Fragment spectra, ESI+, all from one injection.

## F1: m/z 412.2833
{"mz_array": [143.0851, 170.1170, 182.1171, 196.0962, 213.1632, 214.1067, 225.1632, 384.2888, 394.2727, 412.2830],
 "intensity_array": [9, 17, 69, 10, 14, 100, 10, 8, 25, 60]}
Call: Composition C26H38NO3+; not identified further. (p = 0.99). RT = 6.4 min.
Annotated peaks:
412.2830 precursor
394.2727 C26H36NO2+
384.2888 C25H38NO2+
225.1632 C17H21+
213.1632 C16H21+
196.0962 C10H14NO3+
182.1171 C10H16NO2+
170.1170 C9H16NO2+
143.0851 C11H11+

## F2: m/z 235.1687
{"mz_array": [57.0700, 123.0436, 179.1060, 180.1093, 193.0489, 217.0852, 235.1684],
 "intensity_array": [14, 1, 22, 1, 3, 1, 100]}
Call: [M+H]+ of C15H22O2, probably 3,5-Ditert-butyl-4-hydroxybenzaldehyde, CC(C)(C)c1cc(C=O)cc(C(C)(C)C)c1O. (p = 0.88). RT = 6.5 min.
Chance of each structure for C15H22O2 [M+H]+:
3,5-Ditert-butyl-4-hydroxybenzaldehyde, CC(C)(C)c1cc(C=O)cc(C(C)(C)C)c1O (88%)
3,5-Di-tert-butylsalicylaldehyde, CC(C)(C)c1cc(C=O)c(O)c(C(C)(C)C)c1 (6%)
something else (6%)
Annotated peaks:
235.1684 precursor
179.1060 C11H15O2+ from *c1cc(C=O)cc(C(C)(C)C)c1O
123.0436 C7H7O2+
57.0700 C4H9+ from *C(C)(C)C

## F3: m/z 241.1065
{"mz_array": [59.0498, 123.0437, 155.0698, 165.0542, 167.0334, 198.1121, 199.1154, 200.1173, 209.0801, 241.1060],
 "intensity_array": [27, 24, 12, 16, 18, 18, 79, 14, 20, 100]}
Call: Tentative composition C12H17O5+. (p = 0.59). RT = 5.7 min.
Annotated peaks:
241.1060 precursor
209.0801 C11H13O4+
167.0334 C8H7O4+
165.0542 C9H9O3+
155.0698 C8H11O3+
123.0437 C7H7O2+
59.0498 C3H7O+

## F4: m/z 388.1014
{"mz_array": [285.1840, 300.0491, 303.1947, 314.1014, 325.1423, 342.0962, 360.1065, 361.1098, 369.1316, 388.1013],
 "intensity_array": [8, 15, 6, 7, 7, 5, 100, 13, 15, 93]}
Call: Precursor loses CO to 360.1065. Ranked ion formulas (unconfirmed): C19H18NO8+ (score 0.73, explains 58%). Under C19H18NO8+: fragment formulas: 360.1065 C18H18NO7+, 342.0962 C18H16NO6+, 314.1014 C17H16NO5+, 300.0491 C15H10NO6+. RT = 5.8 min

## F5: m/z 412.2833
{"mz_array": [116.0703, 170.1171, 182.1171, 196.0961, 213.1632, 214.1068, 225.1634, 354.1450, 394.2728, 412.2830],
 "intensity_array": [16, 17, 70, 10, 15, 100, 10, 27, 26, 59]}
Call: Composition C26H38NO3+; not identified further. Likely class: Prenol lipids. (p = 0.99). RT = 5.7 min.
Annotated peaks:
412.2830 precursor
394.2728 C26H36NO2+
225.1634 C17H21+
213.1632 C16H21+
196.0961 C10H14NO3+
182.1171 C10H16NO2+
170.1171 C9H16NO2+
116.0703 C5H10NO2+

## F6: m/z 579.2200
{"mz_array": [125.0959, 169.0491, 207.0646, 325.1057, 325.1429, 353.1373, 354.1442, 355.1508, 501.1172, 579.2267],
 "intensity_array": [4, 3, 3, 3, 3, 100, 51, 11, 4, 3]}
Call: Ranked ion formulas (unconfirmed): C32H35O10+ (score 0.56, explains 81%). The first would be C32H34O10 as [M+H]+. RT = 6.7 min

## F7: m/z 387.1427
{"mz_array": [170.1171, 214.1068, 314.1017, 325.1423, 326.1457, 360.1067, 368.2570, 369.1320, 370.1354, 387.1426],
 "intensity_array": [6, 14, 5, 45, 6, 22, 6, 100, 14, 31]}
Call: Tentative composition C21H23O7+. (p = 0.65). RT = 6.6 min.
Annotated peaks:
387.1426 precursor
369.1320 C21H21O6+
325.1423 C20H21O4+

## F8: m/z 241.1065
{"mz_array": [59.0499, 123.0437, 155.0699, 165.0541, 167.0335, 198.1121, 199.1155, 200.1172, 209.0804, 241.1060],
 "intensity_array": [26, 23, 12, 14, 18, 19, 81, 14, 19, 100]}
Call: Tentative composition C12H17O5+. (p = 0.59). RT = 5.9 min.
Annotated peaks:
241.1060 precursor
209.0804 C11H13O4+
167.0335 C8H7O4+
165.0541 C9H9O3+
155.0699 C8H11O3+
123.0437 C7H7O2+
59.0499 C3H7O+

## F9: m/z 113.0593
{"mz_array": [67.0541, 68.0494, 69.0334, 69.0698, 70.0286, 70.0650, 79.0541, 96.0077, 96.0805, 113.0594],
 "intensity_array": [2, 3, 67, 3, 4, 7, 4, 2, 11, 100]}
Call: Small ions: 79.0541 C6H7+, 70.0286 C3H4NO+, 69.0334 C4H5O+. RT = 6.0 min

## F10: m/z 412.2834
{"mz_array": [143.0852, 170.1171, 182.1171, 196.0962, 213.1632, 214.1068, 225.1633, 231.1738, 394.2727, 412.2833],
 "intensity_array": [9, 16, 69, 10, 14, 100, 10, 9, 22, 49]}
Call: Composition C26H38NO3+; not identified further. Likely class: Prenol lipids. (p = 0.99). RT = 6.6 min.
Annotated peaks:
412.2833 precursor
394.2727 C26H36NO2+
231.1738 C16H23O+
225.1633 C17H21+
213.1632 C16H21+
196.0962 C10H14NO3+
182.1171 C10H16NO2+
170.1171 C9H16NO2+
143.0852 C11H11+

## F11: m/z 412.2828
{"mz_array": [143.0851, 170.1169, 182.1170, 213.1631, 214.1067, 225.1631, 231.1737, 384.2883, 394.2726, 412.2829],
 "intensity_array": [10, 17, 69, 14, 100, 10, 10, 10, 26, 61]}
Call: Composition C26H38NO3+; not identified further. Likely class: Prenol lipids. (p = 0.99). RT = 6.1 min.
Annotated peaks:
412.2829 precursor
394.2726 C26H36NO2+
384.2883 C25H38NO2+
231.1737 C16H23O+
225.1631 C17H21+
213.1631 C16H21+
182.1170 C10H16NO2+
170.1169 C9H16NO2+
143.0851 C11H11+

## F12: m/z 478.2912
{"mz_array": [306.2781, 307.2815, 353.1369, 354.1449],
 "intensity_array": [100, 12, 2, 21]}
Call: Tentatively GP-NAE 18:2, CCCCCC=CCC=CCCCCCCCC(=O)NCCOP(=O)(O)OCC(O)CO or a related isomer (C23H44NO7P, [M+H]+). Likely class: Glycerophospholipids. (p = 0.66). RT = 6.0 min.
Chance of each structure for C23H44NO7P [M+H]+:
GP-NAE 18:2, CCCCCC=CCC=CCCCCCCCC(=O)NCCOP(=O)(O)OCC(O)CO (66%)
something else (34%)
Annotated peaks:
306.2781 C20H36NO+

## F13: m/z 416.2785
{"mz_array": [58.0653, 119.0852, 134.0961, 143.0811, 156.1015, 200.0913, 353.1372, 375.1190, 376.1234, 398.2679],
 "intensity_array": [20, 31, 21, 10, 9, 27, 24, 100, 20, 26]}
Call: Composition C25H38NO4+; not identified further. A better scan would help confirm this. Some main peaks are unassigned, so the spectrum may be mixed. RT = 6.3 min

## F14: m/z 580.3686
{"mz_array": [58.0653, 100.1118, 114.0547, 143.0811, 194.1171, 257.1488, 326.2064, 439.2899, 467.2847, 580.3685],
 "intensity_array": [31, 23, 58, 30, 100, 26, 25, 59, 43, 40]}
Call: Tentatively CCC(C)C1NC(=O)C2CCCN2C(=O)C(C(C)C)OC(=O)CCNC(=O)C(C)N(C)C(=O)C(C(C)C)N(C)C1=O or a related isomer (C29H49N5O7, [M+H]+). Likely class: Peptidomimetics. (p = 0.51). RT = 5.5 min.
Annotated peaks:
580.3685 precursor
467.2847 C23H39N4O6+
439.2899 C22H39N4O5+
326.2064 C16H28N3O4+
257.1488 C12H21N2O4+
194.1171 C11H16NO2+
143.0811 C6H11N2O2+
114.0547 C5H8NO2+
100.1118 C6H14N+
58.0653 C3H8N+

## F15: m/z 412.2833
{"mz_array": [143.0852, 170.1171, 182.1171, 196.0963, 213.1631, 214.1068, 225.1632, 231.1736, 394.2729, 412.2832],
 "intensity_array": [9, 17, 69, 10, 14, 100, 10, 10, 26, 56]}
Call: Composition C26H38NO3+; not identified further. Likely class: Prenol lipids. (p = 0.99). RT = 6.2 min.
Annotated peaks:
412.2832 precursor
394.2729 C26H36NO2+
231.1736 C16H23O+
225.1632 C17H21+
213.1631 C16H21+
196.0963 C10H14NO3+
182.1171 C10H16NO2+
170.1171 C9H16NO2+
143.0852 C11H11+

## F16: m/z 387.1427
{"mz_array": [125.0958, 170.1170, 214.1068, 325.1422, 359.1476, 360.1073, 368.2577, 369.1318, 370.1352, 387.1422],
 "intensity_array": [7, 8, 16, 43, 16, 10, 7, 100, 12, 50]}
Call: Tentative composition C21H23O7+. (p = 0.65). RT = 5.7 min.
Annotated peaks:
387.1422 precursor
369.1318 C21H21O6+
359.1476 C20H23O6+
325.1422 C20H21O4+
125.0958 C8H13O+

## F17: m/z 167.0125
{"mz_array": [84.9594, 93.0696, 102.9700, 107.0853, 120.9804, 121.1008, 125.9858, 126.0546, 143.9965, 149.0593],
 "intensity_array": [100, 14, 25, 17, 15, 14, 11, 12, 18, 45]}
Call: Reads as inorganic or metal-containing ion. A better scan would help confirm this. (p = 0.78). RT = 6.4 min

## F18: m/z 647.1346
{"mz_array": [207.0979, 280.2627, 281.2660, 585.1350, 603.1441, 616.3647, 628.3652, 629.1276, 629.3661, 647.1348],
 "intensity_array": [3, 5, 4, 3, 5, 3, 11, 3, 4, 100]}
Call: Tentative composition C31H28NaO14+. RT = 5.3 min

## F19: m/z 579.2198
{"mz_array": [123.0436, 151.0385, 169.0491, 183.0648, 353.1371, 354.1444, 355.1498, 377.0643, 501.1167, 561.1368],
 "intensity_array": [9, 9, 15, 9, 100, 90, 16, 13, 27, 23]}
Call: Tentative composition C32H35O10+. A better scan would help confirm this. (p = 0.74). RT = 6.4 min.
Annotated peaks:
377.0643 C21H13O7+
354.1444 C21H22O5+•
353.1371 C21H21O5+
183.0648 C9H11O4+
169.0491 C8H9O4+
151.0385 C8H7O3+
123.0436 C7H7O2+

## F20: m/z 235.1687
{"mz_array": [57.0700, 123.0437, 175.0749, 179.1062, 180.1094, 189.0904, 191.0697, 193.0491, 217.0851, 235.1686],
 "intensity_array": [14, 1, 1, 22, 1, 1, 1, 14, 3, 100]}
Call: Ion C15H23O2+, likely [M+H]+ of C15H22O2; structure open. A better scan would help confirm this. (p = 0.90). RT = 6.7 min.
Chance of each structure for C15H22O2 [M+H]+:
3,5-Ditert-butyl-4-hydroxybenzaldehyde, CC(C)(C)c1cc(C=O)cc(C(C)(C)C)c1O (35%)
3,5-Di-tert-butylsalicylaldehyde, CC(C)(C)c1cc(C=O)c(O)c(C(C)(C)C)c1 (17%)
3,5-Di-tert-butylbenzoic acid, CC(C)(C)c1cc(C(=O)O)cc(C(C)(C)C)c1 (4%)
something else (44%)
Annotated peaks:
235.1686 precursor
179.1062 C11H15O2+
123.0437 C7H7O2+
57.0700 C4H9+

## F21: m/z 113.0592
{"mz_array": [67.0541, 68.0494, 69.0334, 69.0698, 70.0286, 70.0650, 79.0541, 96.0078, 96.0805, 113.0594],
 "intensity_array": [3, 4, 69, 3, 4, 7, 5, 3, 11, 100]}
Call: Small ions: 79.0541 C6H7+, 70.0286 C3H4NO+, 69.0698 C5H9+, 69.0334 C4H5O+, 68.0494 C4H6N+. RT = 5.5 min

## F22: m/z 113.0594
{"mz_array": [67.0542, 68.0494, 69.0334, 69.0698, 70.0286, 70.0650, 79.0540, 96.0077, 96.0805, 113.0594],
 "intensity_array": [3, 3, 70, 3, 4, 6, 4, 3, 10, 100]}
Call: Tentatively (Hydroxyethyl)methacrylate, C=C(C)C(=O)OCCO (C6H10O3, [M+H-H2O]+). (p = 0.67). RT = 6.3 min.
Chance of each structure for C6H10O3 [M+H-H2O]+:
(Hydroxyethyl)methacrylate, C=C(C)C(=O)OCCO (67%)
something else (33%)
Annotated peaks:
113.0594 precursor
69.0698 C5H9+
69.0334 C4H5O+

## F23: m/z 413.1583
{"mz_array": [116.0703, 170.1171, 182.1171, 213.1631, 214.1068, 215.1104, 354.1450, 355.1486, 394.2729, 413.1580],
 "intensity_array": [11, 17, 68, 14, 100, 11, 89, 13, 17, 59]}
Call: Composition C23H25O7+; not identified further. A better scan would help confirm this. Some main peaks are unassigned, so the spectrum may be mixed. RT = 5.7 min

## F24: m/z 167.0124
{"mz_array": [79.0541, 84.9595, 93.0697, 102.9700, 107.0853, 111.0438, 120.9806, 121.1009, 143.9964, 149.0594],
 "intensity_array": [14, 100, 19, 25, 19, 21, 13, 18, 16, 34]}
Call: Likely calcium adduct ion: CaC5H7N2O2+. A better scan would help confirm this. (p = 0.87). RT = 5.7 min

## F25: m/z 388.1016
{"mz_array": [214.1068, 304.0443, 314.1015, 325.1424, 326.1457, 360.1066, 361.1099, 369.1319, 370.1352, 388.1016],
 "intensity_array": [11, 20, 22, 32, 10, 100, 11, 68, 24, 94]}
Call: Precursor loses CO to 360.1066, C2H2O3 to 314.1015. RT = 6.5 min

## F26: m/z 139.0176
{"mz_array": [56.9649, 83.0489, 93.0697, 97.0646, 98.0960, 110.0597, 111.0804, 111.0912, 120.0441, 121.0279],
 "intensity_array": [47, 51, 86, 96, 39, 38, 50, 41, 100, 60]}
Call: Likely calcium adduct ion: CaC4H7N2O+. A better scan would help confirm this. (p = 0.77). RT = 6.6 min

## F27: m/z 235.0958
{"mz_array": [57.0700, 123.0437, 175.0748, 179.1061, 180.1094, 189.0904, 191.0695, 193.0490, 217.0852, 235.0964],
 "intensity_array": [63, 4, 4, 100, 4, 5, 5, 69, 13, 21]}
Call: Composition C13H15O4+; not identified further. A better scan would help confirm this. (p = 0.97). RT = 6.5 min.
Annotated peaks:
235.0964 precursor
217.0852 C13H13O3+
193.0490 C10H9O4+
191.0695 C11H11O3+
189.0904 C12H13O2+
179.1061 C11H15O2+
175.0748 C11H11O2+
123.0437 C7H7O2+
57.0700 C4H9+

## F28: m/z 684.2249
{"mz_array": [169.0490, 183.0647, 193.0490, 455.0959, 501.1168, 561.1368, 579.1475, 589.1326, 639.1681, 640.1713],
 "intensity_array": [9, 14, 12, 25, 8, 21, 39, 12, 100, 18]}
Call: Precursor loses C2H7N to 639.1681. RT = 6.0 min

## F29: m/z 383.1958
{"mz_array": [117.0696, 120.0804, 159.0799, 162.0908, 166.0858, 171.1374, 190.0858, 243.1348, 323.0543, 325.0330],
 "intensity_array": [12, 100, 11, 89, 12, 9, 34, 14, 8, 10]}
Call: Ion C22H27N2O4+, likely [M+NH4]+ of C22H23NO4; structure open. Likely class: Carboxylic acids and derivatives. (p = 0.84). RT = 5.4 min.
Annotated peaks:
190.0858 C11H12NO2+
171.1374 C10H19O2+
166.0858 C9H12NO2+
162.0908 C10H12NO+
159.0799 C11H11O+
120.0804 C8H10N+
117.0696 C9H9+

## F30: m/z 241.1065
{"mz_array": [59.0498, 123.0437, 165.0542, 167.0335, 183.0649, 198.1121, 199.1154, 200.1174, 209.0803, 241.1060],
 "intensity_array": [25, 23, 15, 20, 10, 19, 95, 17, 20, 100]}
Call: Tentative composition C12H17O5+. RT = 6.4 min

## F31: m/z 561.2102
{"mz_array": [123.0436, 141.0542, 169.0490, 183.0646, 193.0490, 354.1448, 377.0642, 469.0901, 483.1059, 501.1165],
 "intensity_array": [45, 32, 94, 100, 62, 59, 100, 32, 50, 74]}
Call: Tentative composition C32H33O9+. Another ion of the same compound would help confirm this. (p = 0.62). RT = 6.2 min.
Annotated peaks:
377.0642 C21H13O7+
354.1448 C21H22O5+•
193.0490 C10H9O4+
183.0646 C9H11O4+
169.0490 C8H9O4+
141.0542 C7H9O3+
123.0436 C7H7O2+

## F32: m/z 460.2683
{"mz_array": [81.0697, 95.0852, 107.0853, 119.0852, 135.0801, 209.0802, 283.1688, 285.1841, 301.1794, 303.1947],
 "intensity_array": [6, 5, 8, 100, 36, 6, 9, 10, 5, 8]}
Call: Tentative composition C26H38NO6+. A better scan would help confirm this. (p = 0.84). RT = 5.7 min.
Annotated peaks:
303.1947 C19H27O3+
301.1794 C19H25O3+
285.1841 C19H25O2+
283.1688 C19H23O2+
209.0802 C11H13O4+
135.0801 C9H11O+
119.0852 C9H11+
107.0853 C8H11+
95.0852 C7H11+
81.0697 C6H9+

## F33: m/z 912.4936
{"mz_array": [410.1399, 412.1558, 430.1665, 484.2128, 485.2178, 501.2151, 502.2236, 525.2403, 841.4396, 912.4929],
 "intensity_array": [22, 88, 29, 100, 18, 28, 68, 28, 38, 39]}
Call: Unassigned. RT = 6.5 min

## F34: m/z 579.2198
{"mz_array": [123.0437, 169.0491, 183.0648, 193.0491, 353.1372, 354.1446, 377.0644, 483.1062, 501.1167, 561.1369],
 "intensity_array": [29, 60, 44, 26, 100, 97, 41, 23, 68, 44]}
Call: Tentative composition C32H35O10+. A better scan would help confirm this. (p = 0.69). RT = 6.2 min.
Annotated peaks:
377.0644 C21H13O7+
354.1446 C21H22O5+•
353.1372 C21H21O5+
193.0491 C10H9O4+
183.0648 C9H11O4+
169.0491 C8H9O4+
123.0437 C7H7O2+

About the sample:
Source: Alternaria
MS platform: Q Exactive
Time: 3 weeks
Material: fungal culture extract
Extract: ethyl acetate
Method: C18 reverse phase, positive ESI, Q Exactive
Data set: Chemical and Genetic Fungal Diversity
Repository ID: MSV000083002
